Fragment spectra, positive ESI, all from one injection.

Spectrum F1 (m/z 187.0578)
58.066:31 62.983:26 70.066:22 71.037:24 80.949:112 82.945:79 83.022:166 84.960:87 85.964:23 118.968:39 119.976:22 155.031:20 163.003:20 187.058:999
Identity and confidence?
Not annotated. Retention 0.3 min.

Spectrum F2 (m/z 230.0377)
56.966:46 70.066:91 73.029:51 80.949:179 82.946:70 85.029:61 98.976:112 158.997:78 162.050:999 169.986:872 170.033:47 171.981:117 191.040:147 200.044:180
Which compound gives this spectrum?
No confident match or formula. Retention 0.3 min.

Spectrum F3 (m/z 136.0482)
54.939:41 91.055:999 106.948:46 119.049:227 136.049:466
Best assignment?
Tentative composition C4H7N3NaO+. This ion alone may not settle the call. Retention 0.3 min.

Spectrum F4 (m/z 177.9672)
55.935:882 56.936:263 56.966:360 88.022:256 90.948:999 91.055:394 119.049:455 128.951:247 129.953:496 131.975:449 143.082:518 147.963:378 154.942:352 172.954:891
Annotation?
Reads as inorganic or metal-containing ion. Estimated probability 0.80. Retention 0.9 min.

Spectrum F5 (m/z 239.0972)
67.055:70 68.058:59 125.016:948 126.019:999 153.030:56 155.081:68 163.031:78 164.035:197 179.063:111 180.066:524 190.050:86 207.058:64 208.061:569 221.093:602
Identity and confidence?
By mass alone: 67.055 C5H7+. Retention 2.3 min.

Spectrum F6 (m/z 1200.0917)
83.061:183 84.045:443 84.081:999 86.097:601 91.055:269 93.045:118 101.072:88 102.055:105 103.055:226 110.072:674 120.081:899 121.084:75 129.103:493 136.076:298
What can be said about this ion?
By mass alone: 120.081 C8H10N+, 110.072 C5H8N3+, 103.055 C8H7+, 102.055 C4H8NO2+, 101.072 C4H9N2O+, 93.045 C5H5N2+, 91.055 C7H7+, 86.097 C5H12N+, 84.081 C5H10N+, 84.045 C4H6NO+, 83.061 C4H7N2+. Often a marker: 120.081 (phenylalanine immonium), 110.072 (histidine immonium), 91.055 (benzyl or tropylium); isomers are possible. Retention 2.4 min.

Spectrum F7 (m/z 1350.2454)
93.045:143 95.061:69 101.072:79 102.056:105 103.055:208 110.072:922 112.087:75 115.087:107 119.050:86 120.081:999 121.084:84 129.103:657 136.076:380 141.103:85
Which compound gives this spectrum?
By mass alone: 120.081 C8H10N+, 115.087 C5H11N2O+, 112.087 C5H10N3+, 110.072 C5H8N3+, 103.055 C8H7+, 102.056 C4H8NO2+, 101.072 C4H9N2O+, 95.061 C5H7N2+, 93.045 C5H5N2+. Often a marker: 120.081 (phenylalanine immonium), 110.072 (histidine immonium); isomers are possible. Retention 2.4 min.

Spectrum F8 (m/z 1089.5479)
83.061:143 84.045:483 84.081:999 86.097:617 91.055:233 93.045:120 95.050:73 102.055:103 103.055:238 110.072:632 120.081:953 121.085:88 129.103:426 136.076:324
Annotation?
By mass alone: 120.081 C8H10N+, 110.072 C5H8N3+, 103.055 C8H7+, 102.055 C4H8NO2+, 95.050 C6H7O+, 93.045 C5H5N2+, 91.055 C7H7+, 86.097 C5H12N+, 84.081 C5H10N+, 84.045 C4H6NO+, 83.061 C4H7N2+. Often a marker: 120.081 (phenylalanine immonium), 110.072 (histidine immonium), 91.055 (benzyl or tropylium); isomers are possible. Retention 2.5 min.

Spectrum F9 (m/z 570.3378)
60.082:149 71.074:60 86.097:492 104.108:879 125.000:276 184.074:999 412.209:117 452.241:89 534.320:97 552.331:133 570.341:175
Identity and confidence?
Tentatively the lipid LPC 18:1;O3 (C26H52NO10P, [M+H]+). Estimated probability 0.94. Retention 2.5 min.
Peak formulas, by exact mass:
60.082: C3H10N+
86.097: C5H12N+
104.108: C5H14NO+
125.000: C2H6O4P+
184.074: C5H15NO4P+
412.209: C17H35NO8P+ loss of C9H18O2
452.241: C20H39NO8P+ loss of C6H14O2
534.320: C26H49NO8P+ loss of 2 H2O
552.331: C26H51NO9P+ loss of H2O
570.341: C26H53NO10P+ (precursor)

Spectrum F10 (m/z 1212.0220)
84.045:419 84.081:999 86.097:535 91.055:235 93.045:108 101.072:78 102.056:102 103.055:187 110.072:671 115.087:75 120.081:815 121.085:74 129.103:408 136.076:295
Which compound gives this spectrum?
By mass alone: 120.081 C8H10N+, 115.087 C5H11N2O+, 110.072 C5H8N3+, 103.055 C8H7+, 102.056 C4H8NO2+, 101.072 C4H9N2O+, 93.045 C5H5N2+, 91.055 C7H7+, 86.097 C5H12N+, 84.081 C5H10N+, 84.045 C4H6NO+. Often a marker: 120.081 (phenylalanine immonium), 110.072 (histidine immonium), 91.055 (benzyl or tropylium); isomers are possible. Retention 2.5 min.

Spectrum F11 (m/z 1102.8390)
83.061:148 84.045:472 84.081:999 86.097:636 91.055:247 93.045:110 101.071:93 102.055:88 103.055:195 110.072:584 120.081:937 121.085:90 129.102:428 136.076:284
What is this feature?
By mass alone: 120.081 C8H10N+, 110.072 C5H8N3+, 103.055 C8H7+, 102.055 C4H8NO2+, 101.071 C4H9N2O+, 93.045 C5H5N2+, 91.055 C7H7+, 86.097 C5H12N+, 84.081 C5H10N+, 84.045 C4H6NO+, 83.061 C4H7N2+. Often a marker: 120.081 (phenylalanine immonium), 110.072 (histidine immonium), 91.055 (benzyl or tropylium); isomers are possible. Retention 2.5 min.

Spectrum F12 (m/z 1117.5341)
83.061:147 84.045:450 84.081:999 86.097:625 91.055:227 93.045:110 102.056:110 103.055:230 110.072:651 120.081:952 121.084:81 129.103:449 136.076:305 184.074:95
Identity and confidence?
By mass alone: 120.081 C8H10N+, 110.072 C5H8N3+, 103.055 C8H7+, 102.056 C4H8NO2+, 93.045 C5H5N2+, 91.055 C7H7+, 86.097 C5H12N+, 84.081 C5H10N+, 84.045 C4H6NO+, 83.061 C4H7N2+. Often a marker: 120.081 (phenylalanine immonium), 110.072 (histidine immonium), 91.055 (benzyl or tropylium); isomers are possible. Retention 2.5 min.

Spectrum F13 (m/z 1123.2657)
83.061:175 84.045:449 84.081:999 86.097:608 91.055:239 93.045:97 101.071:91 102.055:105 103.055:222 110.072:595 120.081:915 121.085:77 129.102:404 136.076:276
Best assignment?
By mass alone: 120.081 C8H10N+, 110.072 C5H8N3+, 103.055 C8H7+, 102.055 C4H8NO2+, 101.071 C4H9N2O+, 93.045 C5H5N2+, 91.055 C7H7+, 86.097 C5H12N+, 84.081 C5H10N+, 84.045 C4H6NO+, 83.061 C4H7N2+. Often a marker: 120.081 (phenylalanine immonium), 110.072 (histidine immonium), 91.055 (benzyl or tropylium); isomers are possible. Retention 2.5 min.

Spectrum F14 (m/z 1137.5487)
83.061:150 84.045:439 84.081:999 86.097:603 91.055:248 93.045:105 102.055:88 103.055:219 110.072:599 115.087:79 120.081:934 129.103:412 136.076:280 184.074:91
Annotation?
By mass alone: 120.081 C8H10N+, 115.087 C5H11N2O+, 110.072 C5H8N3+, 103.055 C8H7+, 102.055 C4H8NO2+, 93.045 C5H5N2+, 91.055 C7H7+, 86.097 C5H12N+, 84.081 C5H10N+, 84.045 C4H6NO+, 83.061 C4H7N2+. Often a marker: 120.081 (phenylalanine immonium), 110.072 (histidine immonium), 91.055 (benzyl or tropylium); isomers are possible. Retention 2.5 min.

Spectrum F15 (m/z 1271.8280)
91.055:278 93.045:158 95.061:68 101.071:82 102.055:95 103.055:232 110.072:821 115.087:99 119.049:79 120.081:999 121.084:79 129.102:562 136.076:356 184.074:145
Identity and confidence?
By mass alone: 120.081 C8H10N+, 115.087 C5H11N2O+, 110.072 C5H8N3+, 103.055 C8H7+, 102.055 C4H8NO2+, 101.071 C4H9N2O+, 95.061 C5H7N2+, 93.045 C5H5N2+, 91.055 C7H7+. Often a marker: 120.081 (phenylalanine immonium), 110.072 (histidine immonium), 91.055 (benzyl or tropylium); isomers are possible. Retention 2.5 min.

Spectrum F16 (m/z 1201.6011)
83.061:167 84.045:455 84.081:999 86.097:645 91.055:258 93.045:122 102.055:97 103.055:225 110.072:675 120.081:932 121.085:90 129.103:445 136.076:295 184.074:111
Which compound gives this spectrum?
By mass alone: 120.081 C8H10N+, 110.072 C5H8N3+, 103.055 C8H7+, 102.055 C4H8NO2+, 93.045 C5H5N2+, 91.055 C7H7+, 86.097 C5H12N+, 84.081 C5H10N+, 84.045 C4H6NO+, 83.061 C4H7N2+. Often a marker: 120.081 (phenylalanine immonium), 110.072 (histidine immonium), 91.055 (benzyl or tropylium); isomers are possible. Retention 2.5 min.

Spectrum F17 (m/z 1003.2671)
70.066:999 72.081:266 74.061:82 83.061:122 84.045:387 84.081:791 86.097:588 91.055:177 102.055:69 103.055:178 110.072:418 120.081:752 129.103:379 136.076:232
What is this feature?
By mass alone: 120.081 C8H10N+, 110.072 C5H8N3+, 103.055 C8H7+, 102.055 C4H8NO2+, 91.055 C7H7+, 86.097 C5H12N+, 84.081 C5H10N+, 84.045 C4H6NO+, 83.061 C4H7N2+, 74.061 C3H8NO+, 72.081 C4H10N+, 70.066 C4H8N+. Often a marker: 120.081 (phenylalanine immonium), 110.072 (histidine immonium), 91.055 (benzyl or tropylium); isomers are possible. Retention 2.5 min.

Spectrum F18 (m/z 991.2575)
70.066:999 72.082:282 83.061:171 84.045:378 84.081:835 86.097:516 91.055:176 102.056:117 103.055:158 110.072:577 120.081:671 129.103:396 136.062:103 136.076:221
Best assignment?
By mass alone: 136.076 C8H10NO+, 136.062 C5H6N5+, 120.081 C8H10N+, 110.072 C5H8N3+, 103.055 C8H7+, 102.056 C4H8NO2+, 91.055 C7H7+, 86.097 C5H12N+, 84.081 C5H10N+, 84.045 C4H6NO+, 83.061 C4H7N2+, 72.082 C4H10N+, 70.066 C4H8N+. Often a marker: 136.076 (tyrosine immonium), 120.081 (phenylalanine immonium), 110.072 (histidine immonium); isomers are possible. Retention 2.5 min.

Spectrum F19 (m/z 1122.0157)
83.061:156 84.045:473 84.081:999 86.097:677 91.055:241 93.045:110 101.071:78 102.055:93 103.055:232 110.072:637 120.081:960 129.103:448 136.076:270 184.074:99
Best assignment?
By mass alone: 120.081 C8H10N+, 110.072 C5H8N3+, 103.055 C8H7+, 102.055 C4H8NO2+, 101.071 C4H9N2O+, 93.045 C5H5N2+, 91.055 C7H7+, 86.097 C5H12N+, 84.081 C5H10N+, 84.045 C4H6NO+, 83.061 C4H7N2+. Often a marker: 120.081 (phenylalanine immonium), 110.072 (histidine immonium), 91.055 (benzyl or tropylium); isomers are possible. Retention 2.5 min.

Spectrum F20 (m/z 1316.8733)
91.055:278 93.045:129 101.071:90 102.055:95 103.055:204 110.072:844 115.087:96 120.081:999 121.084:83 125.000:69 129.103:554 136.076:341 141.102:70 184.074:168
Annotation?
By mass alone: 120.081 C8H10N+, 115.087 C5H11N2O+, 110.072 C5H8N3+, 103.055 C8H7+, 102.055 C4H8NO2+, 101.071 C4H9N2O+, 93.045 C5H5N2+, 91.055 C7H7+. Often a marker: 120.081 (phenylalanine immonium), 110.072 (histidine immonium), 91.055 (benzyl or tropylium); isomers are possible. Retention 2.5 min.

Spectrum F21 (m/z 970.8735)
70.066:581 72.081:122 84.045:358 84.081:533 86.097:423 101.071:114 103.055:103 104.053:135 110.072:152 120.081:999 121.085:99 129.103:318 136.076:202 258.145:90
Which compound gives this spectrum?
By mass alone: 120.081 C8H10N+, 110.072 C5H8N3+, 103.055 C8H7+, 101.071 C4H9N2O+, 86.097 C5H12N+, 84.081 C5H10N+, 84.045 C4H6NO+, 72.081 C4H10N+, 70.066 C4H8N+. Often a marker: 120.081 (phenylalanine immonium), 110.072 (histidine immonium), 86.097 (leucine or isoleucine immonium); isomers are possible. Retention 2.5 min.

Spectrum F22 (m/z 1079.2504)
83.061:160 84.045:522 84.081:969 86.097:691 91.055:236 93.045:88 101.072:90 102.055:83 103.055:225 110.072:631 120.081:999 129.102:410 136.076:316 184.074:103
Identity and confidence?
By mass alone: 120.081 C8H10N+, 110.072 C5H8N3+, 103.055 C8H7+, 102.055 C4H8NO2+, 101.072 C4H9N2O+, 93.045 C5H5N2+, 91.055 C7H7+, 86.097 C5H12N+, 84.081 C5H10N+, 84.045 C4H6NO+, 83.061 C4H7N2+. Often a marker: 120.081 (phenylalanine immonium), 110.072 (histidine immonium), 91.055 (benzyl or tropylium); isomers are possible. Retention 2.5 min.

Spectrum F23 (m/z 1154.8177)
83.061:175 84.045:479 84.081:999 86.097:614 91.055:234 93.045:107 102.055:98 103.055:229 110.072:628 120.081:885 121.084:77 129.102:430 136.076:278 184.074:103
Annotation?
By mass alone: 120.081 C8H10N+, 110.072 C5H8N3+, 103.055 C8H7+, 102.055 C4H8NO2+, 93.045 C5H5N2+, 91.055 C7H7+, 86.097 C5H12N+, 84.081 C5H10N+, 84.045 C4H6NO+, 83.061 C4H7N2+. Often a marker: 120.081 (phenylalanine immonium), 110.072 (histidine immonium), 91.055 (benzyl or tropylium); isomers are possible. Retention 2.5 min.

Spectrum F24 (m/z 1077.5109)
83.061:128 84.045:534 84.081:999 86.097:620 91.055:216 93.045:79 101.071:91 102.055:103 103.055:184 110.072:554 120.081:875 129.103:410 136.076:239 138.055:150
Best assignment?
By mass alone: 120.081 C8H10N+, 110.072 C5H8N3+, 103.055 C8H7+, 102.055 C4H8NO2+, 101.071 C4H9N2O+, 93.045 C5H5N2+, 91.055 C7H7+, 86.097 C5H12N+, 84.081 C5H10N+, 84.045 C4H6NO+, 83.061 C4H7N2+. Often a marker: 120.081 (phenylalanine immonium), 110.072 (histidine immonium), 91.055 (benzyl or tropylium); isomers are possible. Retention 2.6 min.

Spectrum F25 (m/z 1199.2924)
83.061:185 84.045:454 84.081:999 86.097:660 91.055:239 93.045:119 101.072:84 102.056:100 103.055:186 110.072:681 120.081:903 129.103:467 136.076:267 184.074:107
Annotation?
By mass alone: 120.081 C8H10N+, 110.072 C5H8N3+, 103.055 C8H7+, 102.056 C4H8NO2+, 101.072 C4H9N2O+, 93.045 C5H5N2+, 91.055 C7H7+, 86.097 C5H12N+, 84.081 C5H10N+, 84.045 C4H6NO+, 83.061 C4H7N2+. Often a marker: 120.081 (phenylalanine immonium), 110.072 (histidine immonium), 91.055 (benzyl or tropylium); isomers are possible. Retention 2.6 min.

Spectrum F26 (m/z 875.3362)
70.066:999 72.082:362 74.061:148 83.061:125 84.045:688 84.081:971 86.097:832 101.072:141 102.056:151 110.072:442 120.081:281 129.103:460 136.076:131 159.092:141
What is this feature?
By mass alone: 159.092 C10H11N2+, 120.081 C8H10N+, 110.072 C5H8N3+, 102.056 C4H8NO2+, 101.072 C4H9N2O+, 86.097 C5H12N+, 84.081 C5H10N+, 84.045 C4H6NO+, 83.061 C4H7N2+, 74.061 C3H8NO+, 72.082 C4H10N+, 70.066 C4H8N+. Often a marker: 120.081 (phenylalanine immonium), 110.072 (histidine immonium), 84.081 (lysine or pipecolate immonium); isomers are possible. Retention 2.6 min.

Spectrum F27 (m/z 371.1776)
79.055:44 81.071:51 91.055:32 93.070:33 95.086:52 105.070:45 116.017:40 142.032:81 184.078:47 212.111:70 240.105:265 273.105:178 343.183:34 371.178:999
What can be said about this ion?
By mass alone: 105.070 C8H9+, 95.086 C7H11+, 93.070 C7H9+, 91.055 C7H7+, 81.071 C6H9+, 79.055 C6H7+. Retention 2.7 min.

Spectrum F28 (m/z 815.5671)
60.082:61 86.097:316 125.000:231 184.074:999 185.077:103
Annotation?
By mass alone: 86.097 C5H12N+, 60.082 C3H10N+. Retention 3.2 min.

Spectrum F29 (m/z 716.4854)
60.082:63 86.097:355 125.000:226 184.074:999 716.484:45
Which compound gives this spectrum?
Formula candidates: C38H71NO9P+ (100% of fragment height). Top candidate: [M+H]+ of C38H70NO9P. Under C38H71NO9P+: assigned ions: 184.074 C5H15NO4P+, 125.000 C2H6O4P+, 86.097 C5H12N+, 60.082 C3H10N+. Retention 3.3 min.

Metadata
Sample origin: Mus musculus
Instrument: Q Exactive Plus
Preparation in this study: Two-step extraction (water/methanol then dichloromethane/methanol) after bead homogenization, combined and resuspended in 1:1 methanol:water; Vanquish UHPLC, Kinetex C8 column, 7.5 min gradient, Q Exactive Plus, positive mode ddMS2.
Sample: method: C8 reverse phase, positive polarity, ddMS2, Q Exactive Plus; latitude and longitude as deposited: 35.19 N, 97.44 W; treatment: uninfected control; health: healthy; extract: methanol-water then dichloromethane-methanol; material: plasma
Project: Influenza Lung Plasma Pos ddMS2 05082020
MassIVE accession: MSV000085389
